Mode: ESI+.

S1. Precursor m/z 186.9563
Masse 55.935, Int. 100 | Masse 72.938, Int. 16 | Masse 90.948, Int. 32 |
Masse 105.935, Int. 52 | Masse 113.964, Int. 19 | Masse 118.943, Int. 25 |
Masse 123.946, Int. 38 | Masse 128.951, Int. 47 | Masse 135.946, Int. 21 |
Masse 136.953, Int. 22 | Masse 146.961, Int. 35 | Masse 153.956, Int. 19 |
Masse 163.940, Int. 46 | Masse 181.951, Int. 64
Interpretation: Likely inorganic or metal-containing ion. Retention 153 s.

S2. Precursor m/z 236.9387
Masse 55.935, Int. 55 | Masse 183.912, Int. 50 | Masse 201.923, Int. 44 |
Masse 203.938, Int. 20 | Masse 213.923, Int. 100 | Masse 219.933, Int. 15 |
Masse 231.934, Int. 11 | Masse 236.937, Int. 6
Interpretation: Likely inorganic or metal-containing ion. Retention 147 s.

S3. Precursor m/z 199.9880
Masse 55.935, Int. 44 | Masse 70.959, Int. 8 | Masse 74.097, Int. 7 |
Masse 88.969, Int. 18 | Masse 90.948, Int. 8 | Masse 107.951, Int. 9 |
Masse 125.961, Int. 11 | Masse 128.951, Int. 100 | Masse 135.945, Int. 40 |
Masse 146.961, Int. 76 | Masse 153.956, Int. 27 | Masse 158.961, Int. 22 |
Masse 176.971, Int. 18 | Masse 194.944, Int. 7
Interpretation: Likely inorganic or metal-containing ion. Retention 142 s.

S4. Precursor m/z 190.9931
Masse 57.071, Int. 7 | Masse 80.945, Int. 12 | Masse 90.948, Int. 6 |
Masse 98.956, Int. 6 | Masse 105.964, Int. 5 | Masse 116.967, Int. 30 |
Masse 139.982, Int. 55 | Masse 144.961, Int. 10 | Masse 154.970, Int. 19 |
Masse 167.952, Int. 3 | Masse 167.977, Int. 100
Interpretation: Likely inorganic or metal-containing ion. Retention 144 s.

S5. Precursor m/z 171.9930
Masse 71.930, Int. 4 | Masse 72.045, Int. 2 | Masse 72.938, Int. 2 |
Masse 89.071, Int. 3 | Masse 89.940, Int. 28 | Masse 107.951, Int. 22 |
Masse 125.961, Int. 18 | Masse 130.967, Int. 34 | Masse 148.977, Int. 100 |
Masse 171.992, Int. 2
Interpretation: Likely inorganic or metal-containing ion. Retention 143 s.

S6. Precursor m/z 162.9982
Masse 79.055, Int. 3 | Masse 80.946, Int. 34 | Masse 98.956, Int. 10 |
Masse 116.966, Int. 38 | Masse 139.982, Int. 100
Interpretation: Likely inorganic or metal-containing ion. Retention 144 s.

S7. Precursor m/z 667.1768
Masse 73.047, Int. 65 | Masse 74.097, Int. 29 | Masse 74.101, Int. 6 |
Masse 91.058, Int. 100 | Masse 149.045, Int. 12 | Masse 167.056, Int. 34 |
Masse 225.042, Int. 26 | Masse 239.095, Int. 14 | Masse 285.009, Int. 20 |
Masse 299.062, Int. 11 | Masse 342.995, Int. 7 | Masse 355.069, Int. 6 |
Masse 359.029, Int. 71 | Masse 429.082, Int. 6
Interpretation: Likely siloxane background ion. Retention 150 s.

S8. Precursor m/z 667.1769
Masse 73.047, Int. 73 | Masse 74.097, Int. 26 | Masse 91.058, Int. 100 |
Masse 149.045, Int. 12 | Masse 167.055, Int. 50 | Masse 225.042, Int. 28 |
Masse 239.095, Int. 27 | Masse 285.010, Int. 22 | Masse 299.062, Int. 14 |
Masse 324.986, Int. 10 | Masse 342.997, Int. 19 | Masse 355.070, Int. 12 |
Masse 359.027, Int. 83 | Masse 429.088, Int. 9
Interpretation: Likely siloxane background ion. Retention 145 s.

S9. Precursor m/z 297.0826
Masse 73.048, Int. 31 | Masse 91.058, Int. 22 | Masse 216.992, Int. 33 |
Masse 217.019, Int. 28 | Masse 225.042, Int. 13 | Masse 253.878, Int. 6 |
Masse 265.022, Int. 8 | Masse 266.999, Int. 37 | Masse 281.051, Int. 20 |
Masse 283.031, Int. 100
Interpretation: Likely iron adduct ion: FeC10H25O4S+. Retention 141 s.

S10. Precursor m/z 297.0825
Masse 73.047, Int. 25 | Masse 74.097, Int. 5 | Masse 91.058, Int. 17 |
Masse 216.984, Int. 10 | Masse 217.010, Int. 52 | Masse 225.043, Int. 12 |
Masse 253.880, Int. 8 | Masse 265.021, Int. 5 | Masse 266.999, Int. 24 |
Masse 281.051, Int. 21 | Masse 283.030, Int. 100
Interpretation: Likely iron adduct ion: FeC10H25O4S+. Retention 152 s.

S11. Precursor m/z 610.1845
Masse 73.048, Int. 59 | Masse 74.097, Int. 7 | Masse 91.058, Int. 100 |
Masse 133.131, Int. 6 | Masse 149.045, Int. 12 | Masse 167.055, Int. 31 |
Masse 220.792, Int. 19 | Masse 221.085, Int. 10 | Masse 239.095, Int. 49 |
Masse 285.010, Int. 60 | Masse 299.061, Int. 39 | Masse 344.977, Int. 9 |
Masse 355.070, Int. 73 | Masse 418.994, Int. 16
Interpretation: Likely siloxane background ion. Retention 151 s.

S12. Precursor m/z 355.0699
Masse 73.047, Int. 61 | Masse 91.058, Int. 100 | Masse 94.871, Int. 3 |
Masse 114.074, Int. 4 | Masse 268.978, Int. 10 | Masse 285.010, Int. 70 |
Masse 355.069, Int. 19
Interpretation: Likely siloxane background ion. Retention 148 s.

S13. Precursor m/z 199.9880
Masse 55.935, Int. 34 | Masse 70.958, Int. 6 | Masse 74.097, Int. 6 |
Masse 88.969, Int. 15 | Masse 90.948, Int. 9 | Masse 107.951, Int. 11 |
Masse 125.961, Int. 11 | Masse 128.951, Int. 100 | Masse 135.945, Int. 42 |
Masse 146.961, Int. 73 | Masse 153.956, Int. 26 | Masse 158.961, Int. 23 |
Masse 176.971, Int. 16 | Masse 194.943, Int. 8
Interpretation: Likely inorganic or metal-containing ion. Retention 153 s.

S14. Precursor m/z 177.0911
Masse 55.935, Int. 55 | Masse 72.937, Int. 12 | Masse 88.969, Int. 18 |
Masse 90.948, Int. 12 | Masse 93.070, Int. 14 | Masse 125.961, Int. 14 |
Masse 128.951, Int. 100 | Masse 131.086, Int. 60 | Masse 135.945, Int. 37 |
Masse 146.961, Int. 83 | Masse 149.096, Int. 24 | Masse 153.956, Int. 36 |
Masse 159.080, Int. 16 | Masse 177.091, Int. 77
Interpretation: Ion formula probably C11H13O2+. Some main peaks are unassigned, so the spectrum may be mixed. Retention 143 s.

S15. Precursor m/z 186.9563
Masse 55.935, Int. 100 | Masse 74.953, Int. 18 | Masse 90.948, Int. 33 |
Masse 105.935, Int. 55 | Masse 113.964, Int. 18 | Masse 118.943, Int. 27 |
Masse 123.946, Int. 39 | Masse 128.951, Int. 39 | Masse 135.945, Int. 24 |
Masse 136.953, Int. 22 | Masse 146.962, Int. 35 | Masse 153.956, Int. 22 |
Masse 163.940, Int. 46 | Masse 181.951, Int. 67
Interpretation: Likely inorganic or metal-containing ion. Retention 141 s.

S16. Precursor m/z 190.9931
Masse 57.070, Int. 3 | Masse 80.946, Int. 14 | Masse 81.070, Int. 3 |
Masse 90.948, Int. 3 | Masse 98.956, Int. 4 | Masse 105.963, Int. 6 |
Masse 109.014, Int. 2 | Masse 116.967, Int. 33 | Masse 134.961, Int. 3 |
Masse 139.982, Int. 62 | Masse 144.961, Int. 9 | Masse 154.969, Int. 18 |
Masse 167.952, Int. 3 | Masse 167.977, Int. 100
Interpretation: Likely inorganic or metal-containing ion. Retention 149 s.

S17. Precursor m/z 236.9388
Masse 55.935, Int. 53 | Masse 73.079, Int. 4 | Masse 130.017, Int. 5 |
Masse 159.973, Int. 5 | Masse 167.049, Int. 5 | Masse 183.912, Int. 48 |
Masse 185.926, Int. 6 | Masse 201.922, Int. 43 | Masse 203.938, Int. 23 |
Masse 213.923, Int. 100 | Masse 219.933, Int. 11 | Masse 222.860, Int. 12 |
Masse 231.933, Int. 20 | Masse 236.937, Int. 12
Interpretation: Likely inorganic or metal-containing ion. Retention 153 s.

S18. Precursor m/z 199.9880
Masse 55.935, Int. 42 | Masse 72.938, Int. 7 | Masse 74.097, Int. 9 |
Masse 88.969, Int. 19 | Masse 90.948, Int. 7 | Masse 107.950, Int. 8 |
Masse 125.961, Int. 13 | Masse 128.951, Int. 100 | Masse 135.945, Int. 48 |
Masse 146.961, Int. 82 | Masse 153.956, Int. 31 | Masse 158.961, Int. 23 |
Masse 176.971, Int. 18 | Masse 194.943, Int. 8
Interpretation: Likely inorganic or metal-containing ion. Retention 148 s.

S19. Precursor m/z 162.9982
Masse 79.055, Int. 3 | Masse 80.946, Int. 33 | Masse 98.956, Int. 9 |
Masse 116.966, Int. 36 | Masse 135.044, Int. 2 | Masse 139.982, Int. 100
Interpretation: Likely inorganic or metal-containing ion. Retention 150 s.

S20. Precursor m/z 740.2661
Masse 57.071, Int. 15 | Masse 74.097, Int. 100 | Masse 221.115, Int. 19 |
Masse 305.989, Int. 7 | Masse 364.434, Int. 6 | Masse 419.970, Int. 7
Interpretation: Low-mass fragments fit 74.097 C4H12N+, 57.071 C4H9+. Retention 153 s.

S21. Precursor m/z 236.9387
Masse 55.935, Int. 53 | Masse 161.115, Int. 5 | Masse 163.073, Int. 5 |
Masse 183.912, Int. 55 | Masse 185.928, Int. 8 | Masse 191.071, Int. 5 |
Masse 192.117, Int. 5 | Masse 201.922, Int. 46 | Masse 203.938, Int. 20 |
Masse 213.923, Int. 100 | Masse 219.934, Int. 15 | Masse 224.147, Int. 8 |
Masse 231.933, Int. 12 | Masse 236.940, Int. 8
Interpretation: Likely inorganic or metal-containing ion. Retention 142 s.

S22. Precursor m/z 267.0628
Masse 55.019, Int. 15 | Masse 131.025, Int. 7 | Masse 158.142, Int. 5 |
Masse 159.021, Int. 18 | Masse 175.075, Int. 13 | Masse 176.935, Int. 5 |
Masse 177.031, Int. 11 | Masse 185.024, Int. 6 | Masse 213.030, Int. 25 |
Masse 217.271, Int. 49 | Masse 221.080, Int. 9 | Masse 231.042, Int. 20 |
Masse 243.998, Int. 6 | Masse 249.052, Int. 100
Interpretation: [M+H]+ of C9H15O7P; best candidate, uncertain: 3-[bis(2-carboxyethyl)phosphoryl]propanoic acid, O=C(O)CCP(=O)(CCC(=O)O)CCC(=O)O. Class: Carboxylic acids and derivatives. Retention 148 s.
Annotated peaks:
- 55.019 = C3H3O+
- 159.021 = C6H8O3P+ loss of C3H8O4
- 177.031 = C6H10O4P+ loss of C3H6O3
- 231.042 = C9H12O5P+ loss of 2 H2O
- 249.052 = C9H14O6P+ loss of H2O
Structure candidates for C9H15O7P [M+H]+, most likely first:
- 3-[bis(2-carboxyethyl)phosphoryl]propanoic acid, O=C(O)CCP(=O)(CCC(=O)O)CCC(=O)O, p=0.52
- not listed, p=0.48

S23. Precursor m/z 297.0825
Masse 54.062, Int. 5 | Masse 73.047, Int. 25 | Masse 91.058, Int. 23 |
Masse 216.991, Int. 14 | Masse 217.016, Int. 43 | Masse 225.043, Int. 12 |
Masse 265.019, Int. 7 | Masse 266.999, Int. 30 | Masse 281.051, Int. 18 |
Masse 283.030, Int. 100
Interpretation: Likely iron adduct ion: FeC10H25O4S+. Retention 146 s.

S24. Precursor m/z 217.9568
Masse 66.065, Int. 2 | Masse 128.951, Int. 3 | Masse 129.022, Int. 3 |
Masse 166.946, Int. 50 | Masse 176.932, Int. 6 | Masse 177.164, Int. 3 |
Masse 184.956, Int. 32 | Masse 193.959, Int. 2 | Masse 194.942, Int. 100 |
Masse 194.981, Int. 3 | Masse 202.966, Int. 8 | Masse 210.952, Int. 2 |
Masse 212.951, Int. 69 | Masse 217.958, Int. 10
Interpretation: Likely inorganic or metal-containing ion. Retention 142 s.

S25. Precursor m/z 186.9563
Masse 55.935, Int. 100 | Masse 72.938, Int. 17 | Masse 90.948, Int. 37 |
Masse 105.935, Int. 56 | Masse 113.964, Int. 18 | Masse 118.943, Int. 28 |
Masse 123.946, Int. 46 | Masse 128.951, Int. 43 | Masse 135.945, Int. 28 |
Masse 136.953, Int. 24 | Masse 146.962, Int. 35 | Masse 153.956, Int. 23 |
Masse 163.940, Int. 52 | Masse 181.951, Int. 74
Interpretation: Likely inorganic or metal-containing ion. Retention 147 s.

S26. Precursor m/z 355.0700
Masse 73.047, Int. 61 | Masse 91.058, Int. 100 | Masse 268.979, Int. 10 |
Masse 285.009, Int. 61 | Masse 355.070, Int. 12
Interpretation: Likely siloxane background ion. Retention 142 s.

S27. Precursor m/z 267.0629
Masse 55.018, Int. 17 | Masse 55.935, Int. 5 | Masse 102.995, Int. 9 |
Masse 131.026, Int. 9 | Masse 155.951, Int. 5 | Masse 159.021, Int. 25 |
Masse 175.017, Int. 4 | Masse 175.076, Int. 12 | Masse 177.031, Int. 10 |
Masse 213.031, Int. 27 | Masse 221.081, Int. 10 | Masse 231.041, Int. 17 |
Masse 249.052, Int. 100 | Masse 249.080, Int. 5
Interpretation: [M+H]+ of C9H15O7P; best candidate, uncertain: 3-[bis(2-carboxyethyl)phosphoryl]propanoic acid, O=C(O)CCP(=O)(CCC(=O)O)CCC(=O)O. Class: Carboxylic acids and derivatives. Retention 142 s.
Annotated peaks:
- 55.018 = C3H3O+
- 159.021 = C6H8O3P+ loss of C3H8O4
- 177.031 = C6H10O4P+ loss of C3H6O3
- 213.031 = C9H10O4P+ loss of 3 H2O
- 249.052 = C9H14O6P+ loss of H2O
Structure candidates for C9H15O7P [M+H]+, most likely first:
- 3-[bis(2-carboxyethyl)phosphoryl]propanoic acid, O=C(O)CCP(=O)(CCC(=O)O)CCC(=O)O, p=0.54
- not listed, p=0.46

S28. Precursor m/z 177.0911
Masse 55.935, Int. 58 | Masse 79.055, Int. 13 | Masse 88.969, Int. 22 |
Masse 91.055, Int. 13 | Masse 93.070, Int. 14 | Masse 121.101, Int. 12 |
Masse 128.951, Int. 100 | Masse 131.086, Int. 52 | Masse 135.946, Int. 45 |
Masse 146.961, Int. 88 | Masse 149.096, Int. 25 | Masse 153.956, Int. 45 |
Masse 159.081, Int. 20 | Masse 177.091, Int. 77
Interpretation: Ion formula probably C11H13O2+. Some main peaks are unassigned, so the spectrum may be mixed. Retention 149 s.

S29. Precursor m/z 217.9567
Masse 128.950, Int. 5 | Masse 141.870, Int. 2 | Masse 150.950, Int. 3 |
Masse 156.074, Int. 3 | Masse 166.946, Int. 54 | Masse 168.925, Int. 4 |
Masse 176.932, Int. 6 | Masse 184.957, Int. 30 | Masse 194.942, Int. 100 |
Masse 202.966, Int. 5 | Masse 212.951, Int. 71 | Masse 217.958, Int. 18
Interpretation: Likely inorganic or metal-containing ion. Retention 148 s.

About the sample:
MS platform: Q Exactive
Study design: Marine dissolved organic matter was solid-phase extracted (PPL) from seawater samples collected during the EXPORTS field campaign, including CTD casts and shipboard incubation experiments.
Run type: blank
Method: LC-MS/MS positive mode, Q Exactive
Title: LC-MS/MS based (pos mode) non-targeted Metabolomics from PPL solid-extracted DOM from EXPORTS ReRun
